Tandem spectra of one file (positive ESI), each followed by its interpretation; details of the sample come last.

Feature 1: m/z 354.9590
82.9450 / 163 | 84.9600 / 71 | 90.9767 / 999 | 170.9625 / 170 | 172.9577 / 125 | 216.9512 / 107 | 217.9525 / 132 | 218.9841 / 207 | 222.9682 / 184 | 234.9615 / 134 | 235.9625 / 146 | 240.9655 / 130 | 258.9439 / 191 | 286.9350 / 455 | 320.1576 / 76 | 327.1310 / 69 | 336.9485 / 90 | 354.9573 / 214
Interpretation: Likely inorganic or metal-containing ion. Estimated probability 0.65. Eluted at 34 s.

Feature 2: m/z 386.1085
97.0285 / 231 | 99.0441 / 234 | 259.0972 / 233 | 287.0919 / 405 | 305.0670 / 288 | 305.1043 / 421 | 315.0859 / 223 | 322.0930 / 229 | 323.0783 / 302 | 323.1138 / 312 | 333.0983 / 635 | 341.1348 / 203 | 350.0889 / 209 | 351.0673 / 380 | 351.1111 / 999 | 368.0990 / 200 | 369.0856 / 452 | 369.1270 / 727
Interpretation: The ion is C16H20NO10+. Eluted at 70 s.

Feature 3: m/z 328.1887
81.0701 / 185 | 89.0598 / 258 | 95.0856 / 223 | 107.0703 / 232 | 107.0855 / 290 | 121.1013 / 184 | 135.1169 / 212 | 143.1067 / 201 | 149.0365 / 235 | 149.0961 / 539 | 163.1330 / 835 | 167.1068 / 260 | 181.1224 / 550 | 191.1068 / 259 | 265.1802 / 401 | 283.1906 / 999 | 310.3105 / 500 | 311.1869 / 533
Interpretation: By mass alone: 167.1068 C10H15O2+, 163.1330 C8H19O3+, 149.0961 C10H13O+, 143.1067 C8H15O2+, 135.1169 C10H15+, 121.1013 C9H13+, 107.0855 C8H11+, 107.0703 C4H11O3+, 95.0856 C7H11+, 89.0598 C4H9O2+, 81.0701 C6H9+. Often a marker: 89.0598 (polyethylene glycol unit); isomers are possible. Formula: undetermined. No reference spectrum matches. Eluted at 605 s.

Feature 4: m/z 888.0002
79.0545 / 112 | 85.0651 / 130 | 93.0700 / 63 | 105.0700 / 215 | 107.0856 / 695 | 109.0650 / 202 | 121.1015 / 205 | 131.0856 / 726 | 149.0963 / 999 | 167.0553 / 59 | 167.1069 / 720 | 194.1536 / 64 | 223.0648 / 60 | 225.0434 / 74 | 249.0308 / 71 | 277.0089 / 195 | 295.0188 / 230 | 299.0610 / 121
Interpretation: By mass alone: 167.1069 C10H15O2+, 149.0963 C10H13O+, 131.0856 C10H11+, 121.1015 C9H13+, 109.0650 C7H9O+, 107.0856 C8H11+, 105.0700 C8H9+, 93.0700 C7H9+, 85.0651 C5H9O+, 79.0545 C6H7+. Formula: undetermined. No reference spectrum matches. Eluted at 690 s.

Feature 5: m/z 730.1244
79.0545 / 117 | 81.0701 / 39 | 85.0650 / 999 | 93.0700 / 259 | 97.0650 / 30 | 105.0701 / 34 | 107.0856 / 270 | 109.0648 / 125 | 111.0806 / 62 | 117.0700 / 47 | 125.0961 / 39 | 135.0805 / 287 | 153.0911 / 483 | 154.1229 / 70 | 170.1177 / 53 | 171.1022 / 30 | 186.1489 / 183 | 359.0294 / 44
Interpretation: Formula candidates: C32H28NO19+ (97% of fragment height). Under C32H28NO19+: fragment formulas: 170.1177 C9H16NO2+, 154.1229 C9H16NO+, 153.0911 C9H13O2+, 135.0805 C9H11O+, 117.0700 C9H9+, 111.0806 C7H11O+, 109.0648 C7H9O+, 107.0856 C8H11+, 93.0700 C7H9+, 85.0650 C5H9O+, 79.0545 C6H7+. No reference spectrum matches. Eluted at 695 s.

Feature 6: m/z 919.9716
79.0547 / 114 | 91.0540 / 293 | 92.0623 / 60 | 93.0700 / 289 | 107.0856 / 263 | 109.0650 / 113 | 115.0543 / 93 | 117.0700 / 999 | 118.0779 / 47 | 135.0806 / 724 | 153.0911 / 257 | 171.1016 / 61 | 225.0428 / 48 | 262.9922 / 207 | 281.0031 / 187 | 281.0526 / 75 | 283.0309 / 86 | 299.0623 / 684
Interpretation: By mass alone: 171.1016 C9H15O3+, 153.0911 C9H13O2+, 135.0806 C9H11O+, 117.0700 C9H9+, 115.0543 C9H7+, 109.0650 C7H9O+, 107.0856 C8H11+, 93.0700 C7H9+, 91.0540 C7H7+, 79.0547 C6H7+. Often a marker: 91.0540 (benzyl or tropylium); isomers are possible. Formula: undetermined. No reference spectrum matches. Eluted at 713 s.

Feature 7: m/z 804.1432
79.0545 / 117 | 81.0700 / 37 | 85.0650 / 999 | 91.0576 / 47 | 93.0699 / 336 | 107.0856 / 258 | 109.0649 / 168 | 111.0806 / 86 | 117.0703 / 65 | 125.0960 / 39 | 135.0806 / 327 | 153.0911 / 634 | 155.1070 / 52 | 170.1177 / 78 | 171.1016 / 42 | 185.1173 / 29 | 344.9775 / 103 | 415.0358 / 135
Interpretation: By mass alone: 170.1177 C9H16NO2+, 155.1070 C9H15O2+, 153.0911 C9H13O2+, 135.0806 C9H11O+, 117.0703 C9H9+, 111.0806 C7H11O+, 109.0649 C7H9O+, 107.0856 C8H11+, 93.0699 C7H9+, 85.0650 C5H9O+, 79.0545 C6H7+. Formula: undetermined. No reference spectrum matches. Eluted at 722 s.

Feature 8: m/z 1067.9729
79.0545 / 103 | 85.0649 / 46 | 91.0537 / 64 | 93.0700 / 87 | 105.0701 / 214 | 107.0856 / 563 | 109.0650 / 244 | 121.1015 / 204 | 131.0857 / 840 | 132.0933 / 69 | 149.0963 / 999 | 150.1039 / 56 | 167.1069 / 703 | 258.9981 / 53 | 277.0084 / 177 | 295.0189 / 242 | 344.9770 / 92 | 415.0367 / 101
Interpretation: By mass alone: 167.1069 C10H15O2+, 149.0963 C10H13O+, 131.0857 C10H11+, 121.1015 C9H13+, 109.0650 C7H9O+, 107.0856 C8H11+, 105.0701 C8H9+, 93.0700 C7H9+, 79.0545 C6H7+. Formula: undetermined. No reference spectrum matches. Eluted at 769 s.

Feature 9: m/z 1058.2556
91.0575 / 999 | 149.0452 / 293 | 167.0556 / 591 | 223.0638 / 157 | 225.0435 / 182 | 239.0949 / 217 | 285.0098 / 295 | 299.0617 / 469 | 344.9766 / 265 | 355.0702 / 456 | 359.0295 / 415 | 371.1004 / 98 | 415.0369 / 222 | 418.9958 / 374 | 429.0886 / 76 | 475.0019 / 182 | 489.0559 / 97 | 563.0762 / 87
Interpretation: Likely siloxane background ion. Estimated probability 0.95. Eluted at 771 s.

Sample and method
Source given for the study: environmental samples
Mass spectrometer: Q Exactive
Study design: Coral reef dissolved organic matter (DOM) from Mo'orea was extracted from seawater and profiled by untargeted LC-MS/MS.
Material: seawater DOM (PPL extract)
Setting: coral reef, Mo'orea
Method: Q Exactive LC-MS/MS, PPL extract
Title: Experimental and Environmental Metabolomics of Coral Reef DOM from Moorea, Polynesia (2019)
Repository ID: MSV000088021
